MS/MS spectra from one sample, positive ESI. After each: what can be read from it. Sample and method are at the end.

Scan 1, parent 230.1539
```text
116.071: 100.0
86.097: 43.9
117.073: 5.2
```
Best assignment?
Low-mass fragments fit 86.097 C5H12N+. Possible markers: 86.097 (leucine or isoleucine immonium). It comes off at 101 s.

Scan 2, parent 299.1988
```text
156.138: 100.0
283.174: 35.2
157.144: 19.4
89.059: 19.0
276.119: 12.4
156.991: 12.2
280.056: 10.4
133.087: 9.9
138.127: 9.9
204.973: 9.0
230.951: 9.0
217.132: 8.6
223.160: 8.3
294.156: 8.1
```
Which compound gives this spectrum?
Low-mass fragments fit 133.087 C6H13O3+, 89.059 C4H9O2+. Possible markers: 89.059 (polyethylene glycol unit). It comes off at 118 s.

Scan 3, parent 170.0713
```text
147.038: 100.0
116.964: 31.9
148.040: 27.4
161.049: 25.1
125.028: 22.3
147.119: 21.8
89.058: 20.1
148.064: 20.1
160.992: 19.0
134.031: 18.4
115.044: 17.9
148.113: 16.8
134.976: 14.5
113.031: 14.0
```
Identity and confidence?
No annotation. It comes off at 122 s.

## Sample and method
Organism: Homo sapiens
Mass spectrometer: maXis
Study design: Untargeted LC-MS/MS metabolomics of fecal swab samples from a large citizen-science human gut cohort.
Clinical group: healthy
Extract: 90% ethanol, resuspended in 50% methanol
Material: feces
Dataset: AmericanGut3K dataset
Tags: Fecal
Accession: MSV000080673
